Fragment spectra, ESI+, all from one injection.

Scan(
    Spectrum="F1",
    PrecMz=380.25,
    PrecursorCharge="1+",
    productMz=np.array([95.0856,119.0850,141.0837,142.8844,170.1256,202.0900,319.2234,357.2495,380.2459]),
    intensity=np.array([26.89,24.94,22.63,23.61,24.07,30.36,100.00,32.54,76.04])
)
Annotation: Best ion formula, uncertain: C20H36NaO5+. The selected precursor is its M+1 isotope peak. It comes off at 5.4 min.

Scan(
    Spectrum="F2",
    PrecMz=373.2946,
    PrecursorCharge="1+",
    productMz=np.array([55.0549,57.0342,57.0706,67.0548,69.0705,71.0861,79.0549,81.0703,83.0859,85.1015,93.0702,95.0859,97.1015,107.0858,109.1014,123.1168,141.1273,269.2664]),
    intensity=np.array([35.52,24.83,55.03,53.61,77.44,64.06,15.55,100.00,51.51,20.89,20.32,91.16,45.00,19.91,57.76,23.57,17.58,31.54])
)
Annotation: Low-mass fragments fit 123.1168 C9H15+, 109.1014 C8H13+, 107.0858 C8H11+, 97.1015 C7H13+, 95.0859 C7H11+, 93.0702 C7H9+, 85.1015 C6H13+, 83.0859 C6H11+, 81.0703 C6H9+, 79.0549 C6H7+, 71.0861 C5H11+, 69.0705 C5H9+, 67.0548 C5H7+, 57.0706 C4H9+, 57.0342 C3H5O+, 55.0549 C4H7+. It comes off at 5.0 min.

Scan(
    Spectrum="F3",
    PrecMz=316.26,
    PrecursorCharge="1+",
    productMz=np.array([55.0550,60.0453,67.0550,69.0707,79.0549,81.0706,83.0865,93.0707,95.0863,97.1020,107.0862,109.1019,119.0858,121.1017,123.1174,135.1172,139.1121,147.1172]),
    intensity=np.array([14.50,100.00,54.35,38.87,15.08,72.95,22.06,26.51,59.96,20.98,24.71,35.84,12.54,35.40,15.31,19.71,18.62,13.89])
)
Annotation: Low-mass fragments fit 139.1121 C9H15O+, 123.1174 C9H15+, 109.1019 C8H13+, 107.0862 C8H11+, 97.1020 C7H13+, 95.0863 C7H11+, 93.0707 C7H9+, 83.0865 C6H11+, 81.0706 C6H9+, 79.0549 C6H7+, 69.0707 C5H9+, 67.0550 C5H7+, 60.0453 C2H6NO+, 55.0550 C4H7+. It comes off at 5.0 min.

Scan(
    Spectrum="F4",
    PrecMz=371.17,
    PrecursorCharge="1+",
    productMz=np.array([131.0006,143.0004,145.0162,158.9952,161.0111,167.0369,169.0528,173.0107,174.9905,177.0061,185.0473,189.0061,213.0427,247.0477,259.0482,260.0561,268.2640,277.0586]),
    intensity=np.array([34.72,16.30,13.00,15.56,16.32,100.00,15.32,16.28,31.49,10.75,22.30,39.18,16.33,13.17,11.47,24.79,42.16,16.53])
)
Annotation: Not annotated. It comes off at 5.0 min.

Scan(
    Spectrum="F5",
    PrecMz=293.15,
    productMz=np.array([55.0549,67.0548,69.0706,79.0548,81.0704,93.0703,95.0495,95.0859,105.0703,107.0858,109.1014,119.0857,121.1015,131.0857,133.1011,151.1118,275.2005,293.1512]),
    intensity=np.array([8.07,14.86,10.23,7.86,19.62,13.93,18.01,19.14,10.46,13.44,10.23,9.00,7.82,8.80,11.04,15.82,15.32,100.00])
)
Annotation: Low-mass fragments fit 131.0857 C10H11+, 119.0857 C9H11+, 109.1014 C8H13+, 107.0858 C8H11+, 105.0703 C8H9+, 95.0859 C7H11+, 95.0495 C6H7O+, 93.0703 C7H9+, 81.0704 C6H9+, 79.0548 C6H7+, 69.0706 C5H9+, 67.0548 C5H7+, 55.0549 C4H7+. It comes off at 5.2 min.

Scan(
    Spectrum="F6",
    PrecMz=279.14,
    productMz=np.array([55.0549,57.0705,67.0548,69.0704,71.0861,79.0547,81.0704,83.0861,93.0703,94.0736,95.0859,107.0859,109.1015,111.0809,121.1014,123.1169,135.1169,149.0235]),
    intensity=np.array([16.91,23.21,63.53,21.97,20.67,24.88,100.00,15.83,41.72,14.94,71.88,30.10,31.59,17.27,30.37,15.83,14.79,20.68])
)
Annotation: Low-mass fragments fit 123.1169 C9H15+, 111.0809 C7H11O+, 109.1015 C8H13+, 107.0859 C8H11+, 95.0859 C7H11+, 93.0703 C7H9+, 83.0861 C6H11+, 81.0704 C6H9+, 79.0547 C6H7+, 71.0861 C5H11+, 69.0704 C5H9+, 67.0548 C5H7+, 57.0705 C4H9+, 55.0549 C4H7+. It comes off at 5.1 min.

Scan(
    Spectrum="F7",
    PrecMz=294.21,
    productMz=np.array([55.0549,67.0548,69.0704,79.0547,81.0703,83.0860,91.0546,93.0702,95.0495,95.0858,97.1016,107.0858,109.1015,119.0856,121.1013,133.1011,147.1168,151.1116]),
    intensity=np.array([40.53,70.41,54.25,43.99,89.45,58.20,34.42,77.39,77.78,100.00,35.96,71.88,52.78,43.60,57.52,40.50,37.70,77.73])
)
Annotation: Low-mass fragments fit 93.0702 C7H9+, 91.0546 C7H7+, 83.0860 C6H11+, 81.0703 C6H9+, 79.0547 C6H7+, 69.0704 C5H9+, 67.0548 C5H7+, 55.0549 C4H7+. Possible markers: 91.0546 (benzyl or tropylium). It comes off at 4.6 min.

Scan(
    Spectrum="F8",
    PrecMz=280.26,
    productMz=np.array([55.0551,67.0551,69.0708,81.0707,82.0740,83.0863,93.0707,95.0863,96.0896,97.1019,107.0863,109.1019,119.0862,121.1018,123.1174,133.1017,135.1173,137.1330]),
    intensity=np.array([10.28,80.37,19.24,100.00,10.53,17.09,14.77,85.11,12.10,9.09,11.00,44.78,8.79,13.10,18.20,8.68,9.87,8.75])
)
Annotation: Low-mass fragments fit 69.0708 C5H9+, 67.0551 C5H7+, 55.0551 C4H7+. It comes off at 5.5 min.

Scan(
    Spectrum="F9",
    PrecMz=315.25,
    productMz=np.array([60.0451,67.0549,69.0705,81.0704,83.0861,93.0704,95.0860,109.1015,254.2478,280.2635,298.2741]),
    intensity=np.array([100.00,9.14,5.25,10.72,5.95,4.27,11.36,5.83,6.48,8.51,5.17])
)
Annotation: Low-mass fragments fit 109.1015 C8H13+, 95.0860 C7H11+, 83.0861 C6H11+, 81.0704 C6H9+, 69.0705 C5H9+, 67.0549 C5H7+, 60.0451 C2H6NO+. It comes off at 4.8 min.

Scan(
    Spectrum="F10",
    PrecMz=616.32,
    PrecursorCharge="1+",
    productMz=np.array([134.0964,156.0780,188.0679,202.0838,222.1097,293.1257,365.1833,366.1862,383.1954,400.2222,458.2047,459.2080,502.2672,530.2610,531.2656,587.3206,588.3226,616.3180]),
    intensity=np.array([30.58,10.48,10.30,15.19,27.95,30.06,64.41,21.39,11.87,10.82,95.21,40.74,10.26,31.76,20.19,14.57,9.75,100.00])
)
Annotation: Likely formula C33H44N4O6 ([M+Na]+, ion C33H44N4NaO6+). The selected precursor is its M+1 isotope peak. (p = 0.81). It comes off at 5.2 min.

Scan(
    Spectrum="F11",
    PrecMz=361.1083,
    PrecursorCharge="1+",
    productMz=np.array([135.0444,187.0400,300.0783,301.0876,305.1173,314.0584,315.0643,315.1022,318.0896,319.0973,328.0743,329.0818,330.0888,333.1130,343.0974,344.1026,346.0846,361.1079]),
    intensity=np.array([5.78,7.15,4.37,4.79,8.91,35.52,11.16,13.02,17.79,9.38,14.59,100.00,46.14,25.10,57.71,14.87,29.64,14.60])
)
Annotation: Unassigned. It comes off at 5.0 min.

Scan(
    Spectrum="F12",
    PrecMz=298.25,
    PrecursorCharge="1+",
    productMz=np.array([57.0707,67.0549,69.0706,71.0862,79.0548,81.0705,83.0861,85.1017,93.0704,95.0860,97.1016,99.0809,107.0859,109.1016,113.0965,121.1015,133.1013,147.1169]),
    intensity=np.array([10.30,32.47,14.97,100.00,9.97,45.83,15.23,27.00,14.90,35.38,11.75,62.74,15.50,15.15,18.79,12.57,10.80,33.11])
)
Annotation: Low-mass fragments fit 147.1169 C11H15+, 113.0965 C7H13O+, 109.1016 C8H13+, 107.0859 C8H11+, 99.0809 C6H11O+, 97.1016 C7H13+, 95.0860 C7H11+, 93.0704 C7H9+, 85.1017 C6H13+, 83.0861 C6H11+, 81.0705 C6H9+, 79.0548 C6H7+, 71.0862 C5H11+, 69.0706 C5H9+, 67.0549 C5H7+, 57.0707 C4H9+. It comes off at 4.8 min.

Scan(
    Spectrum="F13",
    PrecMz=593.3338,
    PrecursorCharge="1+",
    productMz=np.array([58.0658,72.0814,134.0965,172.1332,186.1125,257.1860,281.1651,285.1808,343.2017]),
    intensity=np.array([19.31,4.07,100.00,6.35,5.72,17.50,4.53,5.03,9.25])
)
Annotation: Low-mass fragments fit 134.0965 C9H12N+, 58.0658 C3H8N+. It comes off at 5.1 min.

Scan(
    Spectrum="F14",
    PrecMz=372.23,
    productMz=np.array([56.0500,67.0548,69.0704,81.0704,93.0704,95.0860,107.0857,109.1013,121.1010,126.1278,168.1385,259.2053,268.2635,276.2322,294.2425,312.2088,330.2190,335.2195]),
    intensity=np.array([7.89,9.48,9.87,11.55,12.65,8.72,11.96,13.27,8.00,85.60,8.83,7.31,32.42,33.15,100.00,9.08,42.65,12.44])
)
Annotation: Low-mass fragments fit 126.1278 C8H16N+, 109.1013 C8H13+, 107.0857 C8H11+, 95.0860 C7H11+, 93.0704 C7H9+, 81.0704 C6H9+, 69.0704 C5H9+, 67.0548 C5H7+, 56.0500 C3H6N+. It comes off at 5.2 min.

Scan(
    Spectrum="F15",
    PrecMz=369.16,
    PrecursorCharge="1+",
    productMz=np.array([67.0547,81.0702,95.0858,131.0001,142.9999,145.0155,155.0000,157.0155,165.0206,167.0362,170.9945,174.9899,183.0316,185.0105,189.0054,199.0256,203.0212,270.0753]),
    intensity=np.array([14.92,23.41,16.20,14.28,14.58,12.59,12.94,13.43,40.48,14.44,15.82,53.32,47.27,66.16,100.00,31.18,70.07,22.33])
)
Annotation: Low-mass fragments fit 95.0858 C7H11+, 81.0702 C6H9+, 67.0547 C5H7+. It comes off at 4.6 min.

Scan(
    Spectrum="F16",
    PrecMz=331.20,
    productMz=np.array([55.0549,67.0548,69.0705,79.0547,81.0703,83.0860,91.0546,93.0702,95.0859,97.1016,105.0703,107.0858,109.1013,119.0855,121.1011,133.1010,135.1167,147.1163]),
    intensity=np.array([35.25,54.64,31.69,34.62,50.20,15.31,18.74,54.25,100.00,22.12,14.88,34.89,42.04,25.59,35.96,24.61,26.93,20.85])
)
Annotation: Low-mass fragments fit 119.0855 C9H11+, 109.1013 C8H13+, 107.0858 C8H11+, 105.0703 C8H9+, 97.1016 C7H13+, 95.0859 C7H11+, 93.0702 C7H9+, 91.0546 C7H7+, 83.0860 C6H11+, 81.0703 C6H9+, 79.0547 C6H7+, 69.0705 C5H9+, 67.0548 C5H7+, 55.0549 C4H7+. Possible markers: 91.0546 (benzyl or tropylium). It comes off at 5.1 min.

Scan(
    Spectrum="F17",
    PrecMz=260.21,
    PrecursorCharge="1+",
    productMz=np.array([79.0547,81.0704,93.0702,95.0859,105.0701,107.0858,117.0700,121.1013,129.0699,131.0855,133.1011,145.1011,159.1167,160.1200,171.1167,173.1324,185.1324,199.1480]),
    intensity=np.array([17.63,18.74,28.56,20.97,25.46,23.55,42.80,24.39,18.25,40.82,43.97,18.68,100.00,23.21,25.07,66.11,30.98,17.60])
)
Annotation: Best ion formula, uncertain: C18H27O+. The selected precursor is its M+1 isotope peak. (p = 0.63). It comes off at 5.3 min.

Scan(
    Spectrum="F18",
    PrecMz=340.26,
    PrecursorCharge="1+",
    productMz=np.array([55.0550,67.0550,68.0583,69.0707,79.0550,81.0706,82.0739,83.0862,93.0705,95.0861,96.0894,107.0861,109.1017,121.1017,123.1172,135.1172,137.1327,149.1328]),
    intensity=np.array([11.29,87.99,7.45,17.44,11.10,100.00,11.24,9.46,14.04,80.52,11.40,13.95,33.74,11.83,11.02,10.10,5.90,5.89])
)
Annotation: Low-mass fragments fit 149.1328 C11H17+, 137.1327 C10H17+, 123.1172 C9H15+, 109.1017 C8H13+, 107.0861 C8H11+, 95.0861 C7H11+, 93.0705 C7H9+, 83.0862 C6H11+, 81.0706 C6H9+, 79.0550 C6H7+, 69.0707 C5H9+, 67.0550 C5H7+, 55.0550 C4H7+. It comes off at 5.6 min.

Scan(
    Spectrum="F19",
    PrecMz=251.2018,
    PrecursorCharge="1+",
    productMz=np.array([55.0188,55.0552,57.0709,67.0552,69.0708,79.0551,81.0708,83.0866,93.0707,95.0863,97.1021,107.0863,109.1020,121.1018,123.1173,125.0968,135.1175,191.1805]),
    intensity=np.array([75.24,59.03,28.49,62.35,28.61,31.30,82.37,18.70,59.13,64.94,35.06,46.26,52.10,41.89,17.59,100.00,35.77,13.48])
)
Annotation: Low-mass fragments fit 125.0968 C8H13O+, 123.1173 C9H15+, 109.1020 C8H13+, 107.0863 C8H11+, 97.1021 C7H13+, 95.0863 C7H11+, 93.0707 C7H9+, 81.0708 C6H9+, 79.0551 C6H7+, 69.0708 C5H9+, 67.0552 C5H7+. It comes off at 5.5 min.

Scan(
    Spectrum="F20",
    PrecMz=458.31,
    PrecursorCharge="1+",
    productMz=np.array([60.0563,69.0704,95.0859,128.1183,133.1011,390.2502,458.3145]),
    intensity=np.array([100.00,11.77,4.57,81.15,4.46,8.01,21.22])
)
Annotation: Low-mass fragments fit 128.1183 C6H14N3+, 69.0704 C5H9+. It comes off at 4.6 min.

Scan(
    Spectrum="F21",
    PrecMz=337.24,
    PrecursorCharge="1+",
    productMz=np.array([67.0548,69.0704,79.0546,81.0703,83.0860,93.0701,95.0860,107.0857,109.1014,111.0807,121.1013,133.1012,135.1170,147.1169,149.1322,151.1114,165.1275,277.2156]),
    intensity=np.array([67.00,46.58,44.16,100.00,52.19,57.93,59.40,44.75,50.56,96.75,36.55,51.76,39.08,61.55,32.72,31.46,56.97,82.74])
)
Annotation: Low-mass fragments fit 149.1322 C11H17+, 147.1169 C11H15+, 111.0807 C7H11O+, 109.1014 C8H13+, 107.0857 C8H11+, 95.0860 C7H11+, 93.0701 C7H9+, 83.0860 C6H11+, 81.0703 C6H9+, 79.0546 C6H7+, 69.0704 C5H9+, 67.0548 C5H7+. It comes off at 4.6 min.

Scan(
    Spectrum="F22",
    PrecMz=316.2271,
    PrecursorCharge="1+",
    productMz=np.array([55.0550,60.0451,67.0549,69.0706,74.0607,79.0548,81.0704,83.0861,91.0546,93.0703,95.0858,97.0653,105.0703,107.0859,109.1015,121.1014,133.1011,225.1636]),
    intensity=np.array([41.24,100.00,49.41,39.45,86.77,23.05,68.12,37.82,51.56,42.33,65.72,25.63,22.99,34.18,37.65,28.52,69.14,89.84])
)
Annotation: Low-mass fragments fit 109.1015 C8H13+, 107.0859 C8H11+, 105.0703 C8H9+, 97.0653 C6H9O+, 95.0858 C7H11+, 93.0703 C7H9+, 91.0546 C7H7+, 83.0861 C6H11+, 81.0704 C6H9+, 79.0548 C6H7+, 74.0607 C3H8NO+, 69.0706 C5H9+, 67.0549 C5H7+, 60.0451 C2H6NO+, 55.0550 C4H7+. Possible markers: 91.0546 (benzyl or tropylium). It comes off at 5.2 min.

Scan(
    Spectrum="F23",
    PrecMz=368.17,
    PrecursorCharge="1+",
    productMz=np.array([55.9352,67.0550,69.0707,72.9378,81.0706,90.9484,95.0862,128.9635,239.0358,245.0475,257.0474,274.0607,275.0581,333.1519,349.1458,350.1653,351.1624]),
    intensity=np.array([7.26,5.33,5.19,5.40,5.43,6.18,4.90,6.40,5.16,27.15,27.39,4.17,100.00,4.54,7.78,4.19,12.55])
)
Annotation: Low-mass fragments fit 81.0706 C6H9+, 69.0707 C5H9+, 67.0550 C5H7+. It comes off at 5.0 min.

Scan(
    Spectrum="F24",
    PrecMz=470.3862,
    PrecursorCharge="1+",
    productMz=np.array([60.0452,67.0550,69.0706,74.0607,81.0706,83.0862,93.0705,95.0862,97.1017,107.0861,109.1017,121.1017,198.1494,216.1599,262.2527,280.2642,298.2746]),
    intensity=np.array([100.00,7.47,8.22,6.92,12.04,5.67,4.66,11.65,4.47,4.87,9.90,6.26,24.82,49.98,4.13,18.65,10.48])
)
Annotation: Low-mass fragments fit 109.1017 C8H13+, 95.0862 C7H11+, 83.0862 C6H11+, 81.0706 C6H9+, 74.0607 C3H8NO+, 69.0706 C5H9+, 67.0550 C5H7+, 60.0452 C2H6NO+. It comes off at 5.5 min.

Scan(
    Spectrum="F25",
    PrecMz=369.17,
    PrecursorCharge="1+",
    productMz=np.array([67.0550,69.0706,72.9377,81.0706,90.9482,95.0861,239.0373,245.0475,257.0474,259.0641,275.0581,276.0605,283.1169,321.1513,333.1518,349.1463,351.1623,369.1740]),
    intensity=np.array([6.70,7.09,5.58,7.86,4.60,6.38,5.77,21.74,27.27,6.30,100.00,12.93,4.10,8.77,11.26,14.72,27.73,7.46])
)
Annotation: Low-mass fragments fit 95.0861 C7H11+, 81.0706 C6H9+, 69.0706 C5H9+, 67.0550 C5H7+. It comes off at 5.0 min.

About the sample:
Organism or sample type: Euphorbiaceae
Acquired on: Q-Exactive Plus
Preparation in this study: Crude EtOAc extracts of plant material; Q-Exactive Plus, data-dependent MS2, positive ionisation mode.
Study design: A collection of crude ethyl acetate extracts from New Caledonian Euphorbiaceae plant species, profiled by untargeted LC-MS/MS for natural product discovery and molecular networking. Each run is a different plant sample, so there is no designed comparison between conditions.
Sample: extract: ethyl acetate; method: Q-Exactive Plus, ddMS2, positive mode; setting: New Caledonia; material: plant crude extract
Title: New Caledonian Euphorbiaceae part1
Repository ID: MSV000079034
